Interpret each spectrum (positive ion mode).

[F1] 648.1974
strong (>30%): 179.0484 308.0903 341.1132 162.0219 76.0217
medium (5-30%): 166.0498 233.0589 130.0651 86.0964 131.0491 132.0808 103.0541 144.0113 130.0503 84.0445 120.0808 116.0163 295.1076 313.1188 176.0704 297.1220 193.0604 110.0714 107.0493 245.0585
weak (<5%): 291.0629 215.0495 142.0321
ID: Fragments with one fitting formula: 132.0808 C9H10N+, 130.0651 C9H8N+, 130.0503 C5H8NO3+, 120.0808 C8H10N+, 103.0541 C8H7+, 86.0964 C5H12N+, 84.0445 C4H6NO+. Often a marker: 130.0651 (indole methylene), 86.0964 (leucine or isoleucine immonium); isomers are possible. RT = 2.7 min

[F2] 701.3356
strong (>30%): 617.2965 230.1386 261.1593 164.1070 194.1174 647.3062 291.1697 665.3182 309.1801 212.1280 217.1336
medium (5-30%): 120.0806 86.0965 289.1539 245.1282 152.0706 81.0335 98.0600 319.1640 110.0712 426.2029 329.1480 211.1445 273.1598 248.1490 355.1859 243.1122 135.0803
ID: Mass differences fit 2 H2O to 665.3182, 3 H2O to 647.3062. Fragments with one fitting formula: 120.0806 C8H10N+, 86.0965 C5H12N+. Often a marker: 120.0806 (phenylalanine immonium), 86.0965 (leucine or isoleucine immonium); isomers are possible. RT = 2.7 min

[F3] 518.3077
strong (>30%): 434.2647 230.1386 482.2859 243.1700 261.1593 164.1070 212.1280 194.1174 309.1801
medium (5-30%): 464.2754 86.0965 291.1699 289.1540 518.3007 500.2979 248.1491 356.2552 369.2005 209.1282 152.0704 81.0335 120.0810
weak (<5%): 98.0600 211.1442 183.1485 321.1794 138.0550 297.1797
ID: Mass differences fit 2 H2O to 482.2859, 3 H2O to 464.2754. Fragments with one fitting formula: 120.0810 C8H10N+, 86.0965 C5H12N+. Often a marker: 86.0965 (leucine or isoleucine immonium); isomers are possible. Formula candidates: C24H44N3O9+ (score 0.10, explains 96%). RT = 2.8 min

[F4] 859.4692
strong (>30%): 505.2404 217.1336 [C13H17N2O+] 261.1191 359.1717 245.1281 [C14H17N2O2+] 86.0965 [C5H12N+]
medium (5-30%): 214.1549 [C10H20N3O2+] 244.0924 120.0807 [C8H10N+] 197.1283 [C10H17N2O2+] 242.1498 [C11H20N3O3+] 355.2341 196.1441 [C10H18N3O+] 226.0821 147.0763 [C5H11N2O3+] 488.2142 224.1393 [C11H18N3O2+] 618.3253 227.0661 84.0444 [C4H6NO+] 360.1557 101.0709 [C4H9N2O+] 133.0605 [C4H9N2O3+] 225.1236 [C11H17N2O3+] 377.1811 338.2067 841.4594 [C40H61N10O10+] 130.0496 [C5H8NO3+]
ID: Ion C40H63N10O11+, likely [M+H]+ of C40H62N10O11; structure open. RT = 2.8 min

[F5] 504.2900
strong (>30%): 128.1069 [C7H14NO+] 86.0965 [C5H12N+] 116.0705 [C5H10NO2+] 241.1910 [C13H25N2O2+] 269.1855 [C14H25N2O3+] 263.1387 [C14H19N2O3+]
medium (5-30%): 212.1280 [C11H18NO3+] 177.0546 [C10H9O3+] 325.2118 [C17H29N2O4+] 230.1387 [C11H20NO4+] 199.1804 [C11H23N2O+] 248.1490 [C11H22NO5+] 147.0762 [C5H11N2O3+] 277.1904 [C16H25N2O2+] 305.1849 130.0498 [C5H8NO3+] 227.1753 [C12H23N2O2+] 229.1548 [C11H21N2O3+] 84.0444 [C4H6NO+] 384.2498 [C19H34N3O5+] 145.0283 [C9H5O2+] 194.1174 [C11H16NO2+] 213.1960 [C12H25N2O+] 420.2490 [C22H34N3O5+] 125.0471 136.0756 [C8H10NO+]
weak (<5%): 164.1068 [C10H14NO+] 120.0808 [C8H10N+]
ID: Ion C23H42N3O9+, likely [M+H]+ of C23H41N3O9; structure open. RT = 2.8 min

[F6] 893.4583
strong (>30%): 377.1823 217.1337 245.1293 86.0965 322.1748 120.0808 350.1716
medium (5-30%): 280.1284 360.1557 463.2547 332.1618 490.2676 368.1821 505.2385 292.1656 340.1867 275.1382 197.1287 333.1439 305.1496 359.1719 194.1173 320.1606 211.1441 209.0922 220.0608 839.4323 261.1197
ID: Fragments with one fitting formula: 120.0808 C8H10N+, 86.0965 C5H12N+. Often a marker: 120.0808 (phenylalanine immonium), 86.0965 (leucine or isoleucine immonium); isomers are possible. RT = 2.8 min

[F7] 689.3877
strong (>30%): 376.1867 [C19H26N3O5+] 279.1333
medium (5-30%): 173.1284 [C8H17N2O2+] 86.0965 [C5H12N+] 201.1232 [C9H17N2O3+] 126.0549 [C6H8NO2+]
weak (<5%): 98.0600 [C5H8NO+] 195.1126 [C10H15N2O2+] 296.1965 489.2714 209.1644 211.1444 136.0755 183.1489 182.0809 213.1233 411.2586 167.1178 314.2066 298.1755 116.0706 280.1645 167.0814
ID: Ion C34H53N6O9+, likely [M+H]+ of C34H52N6O9; structure open. RT = 2.8 min

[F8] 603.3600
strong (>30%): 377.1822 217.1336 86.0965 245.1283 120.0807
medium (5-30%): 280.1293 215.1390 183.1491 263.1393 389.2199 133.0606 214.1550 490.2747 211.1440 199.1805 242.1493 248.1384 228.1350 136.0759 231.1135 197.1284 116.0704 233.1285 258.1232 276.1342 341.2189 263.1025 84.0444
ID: Fragments with one fitting formula: 120.0807 C8H10N+, 116.0704 C5H10NO2+, 86.0965 C5H12N+, 84.0444 C4H6NO+. Often a marker: 120.0807 (phenylalanine immonium), 86.0965 (leucine or isoleucine immonium); isomers are possible. RT = 2.9 min

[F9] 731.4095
strong (>30%): 731.4086 [C35H55N8O9+ (precursor)] 120.0807 [C8H10N+] 217.1336 [C13H17N2O+] 183.1491 [C10H19N2O+] 245.1282 [C14H17N2O2+] 211.1440 [C11H19N2O2+] 359.1714
medium (5-30%): 86.0964 [C5H12N+] 243.1087 472.2551 242.1499 [C11H20N3O3+] 618.3252 132.0766 [C4H10N3O2+] 226.0821 600.3132 340.2023 [C20H26N3O2+] 339.1661 262.1186 [C13H16N3O3+] 714.3815 [C35H52N7O9+] 243.1340 487.2275 87.0553 [C3H7N2O+] 101.0709 [C4H9N2O+] 358.2129 [C20H28N3O3+] 260.1600 489.2812 209.0557 374.2028 [C15H28N5O6+]
ID: Ion C35H55N8O9+, likely [M+H]+ of C35H54N8O9; structure open. Likely class: Polypeptides. RT = 2.9 min.
Ranked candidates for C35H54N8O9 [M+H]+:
- 0.16 CC(C)CC(N)C(=O)N1CCCC1C(=O)NC(Cc1ccccc1)C(=O)NC(CC(N)=O)C(=O)NC(CCC(N)=O)C(=O)NC(CC(C)C)C(=O)O
- 0.84 none of these

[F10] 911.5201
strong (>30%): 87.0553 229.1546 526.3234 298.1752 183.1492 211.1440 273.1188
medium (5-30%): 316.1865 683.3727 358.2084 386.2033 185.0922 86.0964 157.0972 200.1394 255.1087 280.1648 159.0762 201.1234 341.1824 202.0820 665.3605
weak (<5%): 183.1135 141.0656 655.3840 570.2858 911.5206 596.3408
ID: Fragments with one fitting formula: 87.0553 C3H7N2O+, 86.0964 C5H12N+. RT = 2.9 min

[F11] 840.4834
strong (>30%): 229.1546 [C11H21N2O3+] 202.0821 298.1753 526.3235 183.1491 [C10H19N2O+] 211.1441 [C11H19N2O2+] 316.1862 612.3352
medium (5-30%): 86.0964 [C5H12N+] 280.1649 [C14H22N3O3+] 185.0919 [C8H13N2O3+] 157.0971 [C7H13N2O2+] 315.1656 201.1232 [C9H17N2O3+] 185.0558 157.0608 [C6H9N2O3+] 594.3220 412.2208 270.1441 87.0554 [C3H7N2O+] 464.2118 228.1708 [C11H22N3O2+] 584.3431 508.3145 499.2510 595.3064 116.0703 [C5H10NO2+] 115.0501 [C4H7N2O2+]
ID: Ion C38H66N9O12+, likely [M+H]+ of C38H65N9O12; structure open. RT = 2.9 min

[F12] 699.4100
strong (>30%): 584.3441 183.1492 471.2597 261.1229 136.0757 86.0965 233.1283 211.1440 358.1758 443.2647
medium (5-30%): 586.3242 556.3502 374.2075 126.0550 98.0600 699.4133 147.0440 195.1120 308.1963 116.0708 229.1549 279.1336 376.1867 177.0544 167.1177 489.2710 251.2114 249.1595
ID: Fragments with one fitting formula: 116.0708 C5H10NO2+, 86.0965 C5H12N+. Often a marker: 86.0965 (leucine or isoleucine immonium); isomers are possible. RT = 2.9 min

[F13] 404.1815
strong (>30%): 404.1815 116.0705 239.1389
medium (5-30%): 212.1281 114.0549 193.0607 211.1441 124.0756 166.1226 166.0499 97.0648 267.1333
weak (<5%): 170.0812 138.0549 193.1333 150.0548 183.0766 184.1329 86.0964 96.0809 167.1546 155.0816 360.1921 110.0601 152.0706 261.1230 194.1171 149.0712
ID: Fragments with one fitting formula: 116.0705 C5H10NO2+, 114.0549 C5H8NO2+. Formula candidates: C20H26N3O6+ (score 0.40, explains 100%). RT = 2.9 min

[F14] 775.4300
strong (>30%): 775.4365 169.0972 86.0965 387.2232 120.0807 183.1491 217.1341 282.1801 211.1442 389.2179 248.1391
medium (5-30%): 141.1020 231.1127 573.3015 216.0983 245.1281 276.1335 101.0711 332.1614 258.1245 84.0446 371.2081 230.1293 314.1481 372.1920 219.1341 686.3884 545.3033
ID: Fragments with one fitting formula: 120.0807 C8H10N+, 101.0711 C4H9N2O+, 86.0965 C5H12N+, 84.0446 C4H6NO+. Often a marker: 120.0807 (phenylalanine immonium), 86.0965 (leucine or isoleucine immonium), 84.0446 (glutamate or glutamine fragment); isomers are possible. RT = 2.9 min

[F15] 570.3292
strong (>30%): 360.1917 [C19H26N3O4+] 263.1385 [C14H19N2O3+] 86.0964 [C5H12N+] 183.1492 [C10H19N2O+] 211.1440 [C11H19N2O2+] 457.2446 [C24H33N4O5+]
medium (5-30%): 126.0549 [C6H8NO2+] 98.0600 [C5H8NO+] 570.3301 [C30H44N5O6+ (precursor)] 136.0756 [C8H10NO+] 195.1131 [C10H15N2O2+] 178.0863 [C10H12NO2+] 247.1103 291.1694 [C16H23N2O3+] 213.1230 [C10H17N2O3+] 308.1967 [C16H26N3O3+] 120.0809 [C8H10N+]
weak (<5%): 167.1183 [C9H15N2O+] 319.1658 [C17H23N2O4+] 84.0447 249.1595 229.1548 116.0708 110.0713 245.1876 104.0532 217.1336 197.1293
ID: Ion C30H44N5O6+, likely [M+H]+ of C30H43N5O6; structure open. Likely class: Polypeptides. RT = 2.9 min.
Ranked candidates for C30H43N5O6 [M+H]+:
- 0.30 CC(C)CC(N)C(=O)N1CCCC1C(=O)N1CCCC1C(=O)N1CCCC1C(=O)NC(Cc1ccccc1)C(=O)O
- 0.07 CCC(C)C(N)C(=O)N1CCCC1C(=O)N1CCCC1C(=O)N1CCCC1C(=O)NC(Cc1ccccc1)C(=O)O (in silico)
- 0.63 none of these

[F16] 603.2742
strong (>30%): 162.0913 [C10H12NO+] 120.0807 [C8H10N+] 321.1805 [C17H25N2O4+] 357.1809
medium (5-30%): 279.1697 [C15H23N2O3+] 134.0963 [C9H12N+] 144.0806 [C10H10N+] 198.0912 [C13H12NO+] 210.1120 [C11H16NO3+] 405.2019 [C21H29N2O6+] 86.0965 [C5H12N+] 85.0284 [C4H5O2+] 387.1912 275.1749 [C16H23N2O2+] 105.0698 [C8H9+]
weak (<5%): 171.0802 [C12H11O+] 311.1740 [C19H23N2O2+] 174.1125 [C8H16NO3+] 246.1120 [C14H16NO3+] 132.1019 [C6H14NO2+] 303.1691 [C17H23N2O3+] 377.1814 217.1337 228.1020 97.0283 127.0387 233.1648 91.0541
ID: Best ion formula, uncertain: C27H43N2O13+. RT = 2.9 min

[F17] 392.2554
strong (>30%): 86.0964 [C5H12N+] 120.0807 [C8H10N+] 233.1647 [C14H21N2O+]
medium (5-30%): 199.1802 [C11H23N2O+] 261.1593 [C15H21N2O2+] 279.1696 [C15H23N2O3+] 227.1758 [C12H23N2O2+]
weak (<5%): 132.1019 149.0227 245.1860 166.0864 150.0268
ID: Ion C21H34N3O4+, likely [M+H]+ of C21H33N3O4; structure open. A better scan would help confirm this. RT = 2.9 min.
Ranked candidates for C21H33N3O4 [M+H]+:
- 0.15 Leu-Leu-Phe, CC(C)CC(N)C(=O)NC(CC(C)C)C(=O)NC(Cc1ccccc1)C(=O)O
- 0.04 Ile-Leu-Phe, CCC(C)C(N)C(=O)NC(CC(C)C)C(=O)NC(Cc1ccccc1)C(=O)O
- 0.03 Leu-Ile-Phe, CCC(C)C(NC(=O)C(N)CC(C)C)C(=O)NC(Cc1ccccc1)C(=O)O
- 0.03 Ile-Ile-Phe, CCC(C)C(N)C(=O)NC(C(=O)NC(Cc1ccccc1)C(=O)O)C(C)CC
- 0.75 none of these

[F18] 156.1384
strong (>30%): 85.0649 [C5H9O+] 110.0711
medium (5-30%): 142.6216 116.8232 128.4275
ID: The ion is C9H18NO+. RT = 2.9 min

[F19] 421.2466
strong (>30%): 86.0964 [C5H12N+] 146.1174 [C7H16NO2+] 128.1069 [C7H14NO+] 120.0807 [C8H10N+]
medium (5-30%): 230.1283 [C13H16N3O+] 231.1127 [C13H15N2O2+] 180.1018 [C10H14NO2+] 301.2113 [C15H29N2O4+] 403.2338 [C21H31N4O4+] 258.1232 [C14H16N3O2+] 248.1393 [C13H18N3O2+] 83.0604 [C4H7N2+] 293.1853 [C16H25N2O3+] 101.0709 [C4H9N2O+] 186.0914 [C12H12NO+] 84.0444 [C4H6NO+]
weak (<5%): 242.1497 [C11H20N3O3+] 259.2018 [C13H27N2O3+] 337.2110 276.1344 129.0658 203.1179 188.1280 224.0554 255.2066 196.0607 197.1285 283.2013
ID: Ion C21H33N4O5+, likely [M+H]+ of C21H32N4O5; structure open. A better scan would help confirm this. RT = 2.9 min

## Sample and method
Organism or sample type: Zea mays, Bacillus subtilis
Acquired on: Q-Exactive
Preparation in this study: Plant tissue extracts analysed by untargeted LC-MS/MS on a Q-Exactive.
Sample metadata: time: time point T3; material: seed
Data set: Corn Time Laps II
